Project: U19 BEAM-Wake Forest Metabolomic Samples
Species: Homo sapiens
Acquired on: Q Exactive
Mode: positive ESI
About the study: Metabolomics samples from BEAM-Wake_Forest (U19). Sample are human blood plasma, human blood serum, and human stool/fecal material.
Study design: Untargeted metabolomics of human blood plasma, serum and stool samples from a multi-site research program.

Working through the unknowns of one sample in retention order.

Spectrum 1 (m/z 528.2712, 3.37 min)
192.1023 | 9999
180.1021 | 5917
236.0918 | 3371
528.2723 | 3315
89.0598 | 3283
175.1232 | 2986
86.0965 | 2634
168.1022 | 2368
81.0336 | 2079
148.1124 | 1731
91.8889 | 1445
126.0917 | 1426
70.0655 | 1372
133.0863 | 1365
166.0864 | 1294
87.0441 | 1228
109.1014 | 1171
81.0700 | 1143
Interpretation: Small ions: 148.1124 C10H14N+, 133.0863 C6H13O3+, 126.0917 C7H12NO+, 109.1014 C8H13+, 89.0598 C4H9O2+, 87.0441 C4H7O2+, 86.0965 C5H12N+, 81.0700 C6H9+, 81.0336 C5H5O+, 70.0655 C4H8N+. Commonly read as 89.0598 (polyethylene glycol unit), 86.0965 (leucine or isoleucine immonium), though other structures fit.

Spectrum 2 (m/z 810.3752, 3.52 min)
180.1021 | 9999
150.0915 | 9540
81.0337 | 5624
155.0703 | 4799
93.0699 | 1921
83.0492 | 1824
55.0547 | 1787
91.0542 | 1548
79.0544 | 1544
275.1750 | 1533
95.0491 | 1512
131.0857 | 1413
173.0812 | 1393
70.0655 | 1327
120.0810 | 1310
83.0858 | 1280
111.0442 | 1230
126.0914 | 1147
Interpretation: Small ions: 173.0812 C8H13O4+, 155.0703 C8H11O3+, 150.0915 C9H12NO+, 131.0857 C10H11+, 126.0914 C7H12NO+, 120.0810 C8H10N+, 111.0442 C6H7O2+, 95.0491 C6H7O+, 93.0699 C7H9+, 91.0542 C7H7+, 83.0858 C6H11+, 83.0492 C5H7O+, 81.0337 C5H5O+, 79.0544 C6H7+, 70.0655 C4H8N+, 55.0547 C4H7+. Commonly read as 91.0542 (benzyl or tropylium), though other structures fit.

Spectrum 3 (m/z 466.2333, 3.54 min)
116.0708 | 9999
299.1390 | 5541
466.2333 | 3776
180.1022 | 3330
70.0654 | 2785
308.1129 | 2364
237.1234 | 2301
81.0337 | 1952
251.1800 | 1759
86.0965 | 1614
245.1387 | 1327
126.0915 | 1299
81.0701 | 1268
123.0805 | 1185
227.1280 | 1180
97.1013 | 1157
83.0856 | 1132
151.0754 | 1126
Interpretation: Best ion formula, uncertain: C26H32N3O5+.
Peak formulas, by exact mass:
- m/z 70.0654 C4H8N+
- m/z 81.0337 C5H5O+
- m/z 81.0701 C6H9+
- m/z 83.0856 C6H11+
- m/z 86.0965 C5H12N+
- m/z 97.1013 C7H13+
- m/z 116.0708 C5H10NO2+
- m/z 123.0805 C8H11O+
- m/z 126.0915 C7H12NO+
- m/z 151.0754 C9H11O2+
- m/z 180.1022 C10H14NO2+
- m/z 227.1280 C12H19O4+
- m/z 237.1234 C12H17N2O3+
- m/z 245.1387 C12H21O5+
- m/z 251.1800 C19H23+
- m/z 299.1390 C17H19N2O3+
- m/z 466.2333 precursor
